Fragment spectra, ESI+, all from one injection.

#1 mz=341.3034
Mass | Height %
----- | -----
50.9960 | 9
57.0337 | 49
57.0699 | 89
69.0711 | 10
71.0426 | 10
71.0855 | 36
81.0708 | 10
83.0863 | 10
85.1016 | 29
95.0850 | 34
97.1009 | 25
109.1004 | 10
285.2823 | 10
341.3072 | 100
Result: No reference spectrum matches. Formula candidates: C21H41O3+ (60% of fragment height). Under C21H41O3+: fragments: 109.1004 C8H13+, 97.1009 C7H13+, 95.0850 C7H11+, 85.1016 C6H13+, 83.0863 C6H11+, 71.0855 C5H11+, 57.0699 C4H9+, 57.0337 C3H5O+. Retention time: 13.6 min.

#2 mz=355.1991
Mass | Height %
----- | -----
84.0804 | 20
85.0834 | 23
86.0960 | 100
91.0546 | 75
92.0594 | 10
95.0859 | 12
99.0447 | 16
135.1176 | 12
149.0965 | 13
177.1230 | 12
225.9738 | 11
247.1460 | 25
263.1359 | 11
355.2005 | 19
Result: Tentative composition C21H27N2O3+. Retention time: 13.6 min.
Fragment ions: 355.2005 = C21H27N2O3+ precursor; 177.1230 = C7H17N2O3+; 149.0965 = C10H13O+; 135.1176 = C10H15+; 99.0447 = C5H7O2+; 95.0859 = C7H11+; 91.0546 = C7H7+; 86.0960 = C5H12N+; 84.0804 = C5H10N+

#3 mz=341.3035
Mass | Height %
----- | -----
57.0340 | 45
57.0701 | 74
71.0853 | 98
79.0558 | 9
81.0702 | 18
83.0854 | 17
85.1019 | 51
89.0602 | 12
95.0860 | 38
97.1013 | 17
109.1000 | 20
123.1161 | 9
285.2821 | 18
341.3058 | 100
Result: Probably MG 18:0, C21H42O4, as [M+H-H2O]+. Retention time: 13.6 min.
Fragment ions: 341.3058 = C21H41O3+ precursor; 123.1161 = C9H15+; 97.1013 = C7H13+; 95.0860 = C7H11+; 85.1019 = C6H13+; 83.0854 = C6H11+; 81.0702 = C6H9+; 71.0853 = C5H11+; 57.0701 = C4H9+; 57.0340 = C3H5O+

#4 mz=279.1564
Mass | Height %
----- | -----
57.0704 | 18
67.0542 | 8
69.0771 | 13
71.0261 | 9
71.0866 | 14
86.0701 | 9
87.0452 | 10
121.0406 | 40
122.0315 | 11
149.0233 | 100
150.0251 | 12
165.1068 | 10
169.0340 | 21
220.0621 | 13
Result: Tentative composition C16H23O4+. Retention time: 13.7 min.

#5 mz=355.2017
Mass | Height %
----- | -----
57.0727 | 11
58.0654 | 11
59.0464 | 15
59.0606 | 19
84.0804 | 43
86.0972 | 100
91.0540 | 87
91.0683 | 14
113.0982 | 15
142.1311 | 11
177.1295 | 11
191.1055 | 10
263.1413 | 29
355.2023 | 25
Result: Composition C21H27N2O3+; not identified further. This scan alone may not settle the call. Retention time: 13.7 min.
Fragment ions: 355.2023 = C21H27N2O3+ precursor; 191.1055 = C12H15O2+; 91.0540 = C7H7+; 86.0972 = C5H12N+; 84.0804 = C5H10N+; 59.0606 = C2H7N2+; 58.0654 = C3H8N+

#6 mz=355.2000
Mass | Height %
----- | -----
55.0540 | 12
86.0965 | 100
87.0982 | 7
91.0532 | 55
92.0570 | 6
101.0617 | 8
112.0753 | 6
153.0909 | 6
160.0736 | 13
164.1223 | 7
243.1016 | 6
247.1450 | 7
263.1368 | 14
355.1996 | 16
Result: Composition C21H27N2O3+; not identified further. This scan alone may not settle the call. Retention time: 13.8 min.
Fragment ions: 355.1996 = C21H27N2O3+ precursor; 243.1016 = C15H15O3+; 153.0909 = C9H13O2+; 112.0753 = C6H10NO+; 91.0532 = C7H7+; 86.0965 = C5H12N+; 55.0540 = C4H7+

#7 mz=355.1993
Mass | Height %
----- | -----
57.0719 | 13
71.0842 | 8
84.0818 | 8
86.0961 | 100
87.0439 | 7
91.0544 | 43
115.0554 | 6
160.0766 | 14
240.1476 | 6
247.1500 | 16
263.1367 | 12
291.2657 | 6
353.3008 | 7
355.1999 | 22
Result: Composition C21H27N2O3+; not identified further. This scan alone may not settle the call. Retention time: 13.8 min.
Fragment ions: 355.1999 = C21H27N2O3+ precursor; 91.0544 = C7H7+; 87.0439 = C4H7O2+; 86.0961 = C5H12N+

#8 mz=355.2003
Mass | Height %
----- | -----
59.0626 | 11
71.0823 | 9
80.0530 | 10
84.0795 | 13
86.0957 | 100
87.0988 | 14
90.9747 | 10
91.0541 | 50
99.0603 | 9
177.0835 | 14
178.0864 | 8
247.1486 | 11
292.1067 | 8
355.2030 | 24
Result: Composition C21H27N2O3+; not identified further. This scan alone may not settle the call. Retention time: 13.8 min.
Fragment ions: 355.2030 = C21H27N2O3+ precursor; 247.1486 = C19H19+; 178.0864 = C10H12NO2+; 91.0541 = C7H7+; 86.0957 = C5H12N+

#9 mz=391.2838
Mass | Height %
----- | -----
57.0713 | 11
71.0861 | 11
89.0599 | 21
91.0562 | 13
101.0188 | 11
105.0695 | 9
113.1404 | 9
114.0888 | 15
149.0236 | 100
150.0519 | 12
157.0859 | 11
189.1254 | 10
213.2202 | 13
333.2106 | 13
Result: Tentative composition C24H39O4+. Class: Benzene and substituted derivatives. Retention time: 13.9 min.
Fragment ions: 213.2202 = C14H29O+; 157.0859 = C8H13O3+; 149.0236 = C8H5O3+; 105.0695 = C8H9+; 71.0861 = C5H11+

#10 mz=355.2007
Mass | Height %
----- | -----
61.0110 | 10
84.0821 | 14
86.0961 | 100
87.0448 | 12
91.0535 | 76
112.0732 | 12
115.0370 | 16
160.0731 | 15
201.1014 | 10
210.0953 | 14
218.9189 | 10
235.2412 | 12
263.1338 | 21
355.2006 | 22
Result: Composition C21H27N2O3+; not identified further. This scan alone may not settle the call. Retention time: 13.9 min.
Fragment ions: 355.2006 = C21H27N2O3+ precursor; 201.1014 = C12H13N2O+; 91.0535 = C7H7+; 87.0448 = C4H7O2+; 86.0961 = C5H12N+

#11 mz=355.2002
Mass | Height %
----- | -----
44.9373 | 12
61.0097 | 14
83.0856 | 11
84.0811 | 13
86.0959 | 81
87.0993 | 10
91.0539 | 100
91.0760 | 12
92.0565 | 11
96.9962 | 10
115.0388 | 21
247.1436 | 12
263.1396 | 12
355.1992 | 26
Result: Composition C21H27N2O3+; not identified further. This scan alone may not settle the call. Retention time: 14.0 min.
Fragment ions: 355.1992 = C21H27N2O3+ precursor; 263.1396 = C14H19N2O3+ loss of C7H8; 247.1436 = C14H19N2O2+; 115.0388 = C5H7O3+; 91.0760 = C4H11O2+; 91.0539 = C7H7+; 86.0959 = C5H12N+; 84.0811 = C5H10N+; 83.0856 = C6H11+

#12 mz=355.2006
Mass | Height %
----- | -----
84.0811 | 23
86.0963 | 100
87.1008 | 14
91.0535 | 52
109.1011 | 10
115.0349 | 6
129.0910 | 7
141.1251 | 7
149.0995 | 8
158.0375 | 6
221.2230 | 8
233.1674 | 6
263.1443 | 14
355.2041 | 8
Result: Tentative composition C21H27N2O3+. This scan alone may not settle the call. Retention time: 14.0 min.
Fragment ions: 355.2041 = C21H27N2O3+ precursor; 129.0910 = C7H13O2+; 109.1011 = C8H13+; 91.0535 = C7H7+; 86.0963 = C5H12N+; 84.0811 = C5H10N+

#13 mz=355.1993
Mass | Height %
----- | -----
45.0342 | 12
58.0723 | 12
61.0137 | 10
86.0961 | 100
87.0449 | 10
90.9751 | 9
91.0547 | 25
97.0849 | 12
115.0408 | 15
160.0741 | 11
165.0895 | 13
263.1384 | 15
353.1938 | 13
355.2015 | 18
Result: Tentative composition C21H27N2O3+. Retention time: 14.0 min.
Fragment ions: 355.2015 = C21H27N2O3+ precursor; 263.1384 = C14H19N2O3+ loss of C7H8; 115.0408 = C8H5N+•; 91.0547 = C7H7+; 86.0961 = C5H12N+; 45.0342 = C2H5O+

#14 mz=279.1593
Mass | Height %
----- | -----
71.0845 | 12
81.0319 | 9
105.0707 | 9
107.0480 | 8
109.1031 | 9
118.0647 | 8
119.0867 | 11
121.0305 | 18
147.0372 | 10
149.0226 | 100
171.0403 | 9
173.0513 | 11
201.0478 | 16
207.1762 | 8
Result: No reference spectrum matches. No formula scored well. Low-mass fragments fit 118.0647 C8H8N+. Retention time: 14.0 min.

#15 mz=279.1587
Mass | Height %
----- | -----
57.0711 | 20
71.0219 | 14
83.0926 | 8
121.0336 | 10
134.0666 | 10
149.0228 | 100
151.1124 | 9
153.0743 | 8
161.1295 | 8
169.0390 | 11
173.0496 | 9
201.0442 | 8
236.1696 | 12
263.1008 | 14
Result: Tentative composition C16H23O4+. Class: Benzene and substituted derivatives. Retention time: 14.0 min.
Possible structures for C16H22O4 [M+H]+ (probability): 0.10 Dibutyl phthalate, CCCCOC(=O)c1ccccc1C(=O)OCCCC; 0.90 other
Fragment ions: 151.1124 = C10H15O+; 149.0228 = C8H5O3+

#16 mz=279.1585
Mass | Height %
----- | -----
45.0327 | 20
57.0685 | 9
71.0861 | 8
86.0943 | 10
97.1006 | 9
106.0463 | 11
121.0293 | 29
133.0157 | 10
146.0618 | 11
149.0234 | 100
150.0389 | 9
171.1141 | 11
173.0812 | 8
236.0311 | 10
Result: Ion C16H23O4+, likely [M+H]+ of C16H22O4; structure open. Class: Benzene and substituted derivatives. Retention time: 14.0 min.
Possible structures for C16H22O4 [M+H]+ (probability): 0.28 Octyl hydrogen phthalate, CCCCCCCCOC(=O)c1ccccc1C(=O)O; 0.09 Dibutyl phthalate, CCCCOC(=O)c1ccccc1C(=O)OCCCC; 0.09 Butyl isobutyl phthalate, CCCCOC(=O)c1ccccc1C(=O)OCC(C)C; 0.05 Diisobutyl phthalate, CC(C)COC(=O)c1ccccc1C(=O)OCC(C)C; 0.04 2-(2-methylheptoxycarbonyl)benzoic acid, CCCCCC(C)COC(=O)c1ccccc1C(=O)O; 0.45 other
Fragment ions: 173.0812 = C8H13O4+; 149.0234 = C8H5O3+; 97.1006 = C7H13+; 71.0861 = C5H11+; 45.0327 = C2H5O+

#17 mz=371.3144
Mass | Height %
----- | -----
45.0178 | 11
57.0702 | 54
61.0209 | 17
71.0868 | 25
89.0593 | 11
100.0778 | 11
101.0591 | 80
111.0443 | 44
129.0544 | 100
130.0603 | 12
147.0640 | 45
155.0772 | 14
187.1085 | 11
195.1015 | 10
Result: [M+H]+ of C22H42O4, probably Di(2-ethylhexyl) adipate, CCCCC(CC)COC(=O)CCCCC(=O)OCC(CC)CCCC. Class: Fatty Acyls. Retention time: 14.0 min.
Possible structures for C22H42O4 [M+H]+ (probability): 0.85 Di(2-ethylhexyl) adipate, CCCCC(CC)COC(=O)CCCCC(=O)OCC(CC)CCCC; 0.15 other
Fragment ions: 147.0640 = C6H11O4+; 129.0544 = C6H9O3+; 111.0443 = C6H7O2+; 101.0591 = C5H9O2+; 57.0702 = C4H9+

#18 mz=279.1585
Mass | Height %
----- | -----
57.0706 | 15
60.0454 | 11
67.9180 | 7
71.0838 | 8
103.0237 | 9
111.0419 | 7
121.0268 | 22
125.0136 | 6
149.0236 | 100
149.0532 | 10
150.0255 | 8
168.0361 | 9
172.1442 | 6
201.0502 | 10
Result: Ion C16H23O4+, likely [M+H]+ of C16H22O4; structure open. Class: Benzene and substituted derivatives. Retention time: 14.0 min.
Possible structures for C16H22O4 [M+H]+ (probability): 0.07 Diisobutyl phthalate, CC(C)COC(=O)c1ccccc1C(=O)OCC(C)C; 0.06 Octyl hydrogen phthalate, CCCCCCCCOC(=O)c1ccccc1C(=O)O; 0.04 Dibutyl phthalate, CCCCOC(=O)c1ccccc1C(=O)OCCCC; 0.83 other
Fragment ions: 149.0236 = C8H5O3+; 57.0706 = C4H9+

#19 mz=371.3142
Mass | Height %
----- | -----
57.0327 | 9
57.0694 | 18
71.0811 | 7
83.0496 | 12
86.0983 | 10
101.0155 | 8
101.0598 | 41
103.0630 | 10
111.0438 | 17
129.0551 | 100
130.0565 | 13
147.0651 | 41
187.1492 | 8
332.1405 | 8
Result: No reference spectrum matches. No formula scored well. Low-mass fragments fit 147.0651 C6H11O4+, 129.0551 C6H9O3+, 111.0438 C6H7O2+, 101.0598 C5H9O2+, 83.0496 C5H7O+, 57.0694 C4H9+, 57.0327 C3H5O+. Retention time: 14.0 min.

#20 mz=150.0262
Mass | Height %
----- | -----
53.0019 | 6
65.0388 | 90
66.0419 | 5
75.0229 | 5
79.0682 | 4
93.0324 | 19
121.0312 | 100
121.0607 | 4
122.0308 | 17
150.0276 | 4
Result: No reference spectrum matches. No formula scored well. Neutral losses: CO to 122.0308. Retention time: 14.1 min.

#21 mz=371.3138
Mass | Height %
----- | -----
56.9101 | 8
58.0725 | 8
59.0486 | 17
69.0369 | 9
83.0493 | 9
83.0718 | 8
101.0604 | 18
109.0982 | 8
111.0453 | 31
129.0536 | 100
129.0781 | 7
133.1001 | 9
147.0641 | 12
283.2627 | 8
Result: Composition C22H43O4+; not identified further. This scan alone may not settle the call. Retention time: 14.1 min.
Fragment ions: 283.2627 = C18H35O2+ loss of C4H8O2; 147.0641 = C6H11O4+; 133.1001 = C10H13+; 129.0536 = C6H9O3+; 101.0604 = C5H9O2+; 83.0493 = C5H7O+; 59.0486 = C3H7O+

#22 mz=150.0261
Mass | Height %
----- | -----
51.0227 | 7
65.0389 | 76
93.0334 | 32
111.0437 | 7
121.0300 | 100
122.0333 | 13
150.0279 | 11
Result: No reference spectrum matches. No formula scored well. Retention time: 14.1 min.

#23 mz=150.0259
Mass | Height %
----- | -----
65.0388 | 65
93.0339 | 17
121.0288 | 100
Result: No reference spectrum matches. No formula scored well. Retention time: 14.1 min.

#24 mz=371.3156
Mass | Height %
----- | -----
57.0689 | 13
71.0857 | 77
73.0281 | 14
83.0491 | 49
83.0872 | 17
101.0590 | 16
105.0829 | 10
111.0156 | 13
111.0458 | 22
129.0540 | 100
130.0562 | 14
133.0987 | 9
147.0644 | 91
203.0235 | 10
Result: Tentative composition C22H43O4+. This scan alone may not settle the call. Retention time: 14.1 min.
Fragment ions: 147.0644 = C6H11O4+; 129.0540 = C6H9O3+; 101.0590 = C5H9O2+; 83.0491 = C5H7O+; 73.0281 = C3H5O2+; 71.0857 = C5H11+; 57.0689 = C4H9+

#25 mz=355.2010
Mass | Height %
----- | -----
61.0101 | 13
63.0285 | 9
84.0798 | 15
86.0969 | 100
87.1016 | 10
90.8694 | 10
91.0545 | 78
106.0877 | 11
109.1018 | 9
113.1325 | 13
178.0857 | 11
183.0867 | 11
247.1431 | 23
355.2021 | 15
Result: Tentative composition C21H27N2O3+. This scan alone may not settle the call. Retention time: 14.1 min.
Fragment ions: 355.2021 = C21H27N2O3+ precursor; 247.1431 = C14H19N2O2+; 178.0857 = C10H12NO2+; 113.1325 = C8H17+; 109.1018 = C8H13+; 91.0545 = C7H7+; 86.0969 = C5H12N+; 84.0798 = C5H10N+

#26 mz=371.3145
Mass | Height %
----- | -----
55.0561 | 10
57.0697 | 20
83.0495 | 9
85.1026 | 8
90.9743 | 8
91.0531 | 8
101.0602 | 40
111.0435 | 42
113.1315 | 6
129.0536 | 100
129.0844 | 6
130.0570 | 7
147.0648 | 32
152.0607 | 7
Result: Composition C22H43O4+; not identified further. This scan alone may not settle the call. Retention time: 14.1 min.
Fragment ions: 147.0648 = C6H11O4+; 129.0536 = C6H9O3+; 113.1315 = C8H17+; 111.0435 = C6H7O2+; 101.0602 = C5H9O2+; 91.0531 = C7H7+; 83.0495 = C5H7O+; 57.0697 = C4H9+

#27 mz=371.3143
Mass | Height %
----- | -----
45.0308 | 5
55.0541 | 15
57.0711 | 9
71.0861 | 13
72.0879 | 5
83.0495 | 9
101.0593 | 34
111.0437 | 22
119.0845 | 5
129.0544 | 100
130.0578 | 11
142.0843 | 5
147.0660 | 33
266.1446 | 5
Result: Composition C22H43O4+; not identified further. This scan alone may not settle the call. Retention time: 14.1 min.
Fragment ions: 129.0544 = C6H9O3+; 119.0845 = C9H11+; 111.0437 = C6H7O2+; 101.0593 = C5H9O2+; 83.0495 = C5H7O+; 71.0861 = C5H11+; 55.0541 = C4H7+

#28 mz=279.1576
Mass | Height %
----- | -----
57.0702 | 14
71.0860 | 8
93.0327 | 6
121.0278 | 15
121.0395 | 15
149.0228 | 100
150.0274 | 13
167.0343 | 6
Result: Ion C16H23O4+, likely [M+H]+ of C16H22O4; structure open. Class: Benzene and substituted derivatives. Retention time: 14.1 min.
Possible structures for C16H22O4 [M+H]+ (probability): 0.30 Dibutyl phthalate, CCCCOC(=O)c1ccccc1C(=O)OCCCC; 0.09 Diisobutyl phthalate, CC(C)COC(=O)c1ccccc1C(=O)OCC(C)C; 0.61 other
Fragment ions: 167.0343 = C8H7O4+; 149.0228 = C8H5O3+; 121.0278 = C7H5O2+; 93.0327 = C6H5O+; 71.0860 = C5H11+; 57.0702 = C4H9+

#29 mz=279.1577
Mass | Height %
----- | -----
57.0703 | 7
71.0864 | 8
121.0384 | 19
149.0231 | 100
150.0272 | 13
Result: [M+H]+ of C16H22O4; a weak lead is Diisobutyl phthalate, CC(C)COC(=O)c1ccccc1C(=O)OCC(C)C or something close to it. Class: Benzene and substituted derivatives. Retention time: 14.1 min.
Possible structures for C16H22O4 [M+H]+ (probability): 0.29 Diisobutyl phthalate, CC(C)COC(=O)c1ccccc1C(=O)OCC(C)C; 0.12 Dibutyl phthalate, CCCCOC(=O)c1ccccc1C(=O)OCCCC; 0.11 Octyl hydrogen phthalate, CCCCCCCCOC(=O)c1ccccc1C(=O)O; 0.07 MEHP, CCCCC(CC)COC(=O)c1ccccc1C(=O)O; 0.41 other
Fragment ions: 149.0231 = C8H5O3+; 71.0864 = C5H11+; 57.0703 = C4H9+

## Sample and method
Source: Nepenthes x ventrata
Mass spectrometer: Bruker Daltonics maXis series
Study design: Leaf blades and pitcher tissue of the carnivorous hybrid Nepenthes x ventrata were compared by untargeted LC-MS metabolomics. Pitchers were either fed Drosophila melanogaster for 72 h or left unfed, and polar and non-polar extracts were analysed.
Sample metadata: method: diluted 1:10 injection, positive mode; material: pitcher tissue; treatment: untreated (no prey); extract: non-polar (MTBE); time: 0 h
Project: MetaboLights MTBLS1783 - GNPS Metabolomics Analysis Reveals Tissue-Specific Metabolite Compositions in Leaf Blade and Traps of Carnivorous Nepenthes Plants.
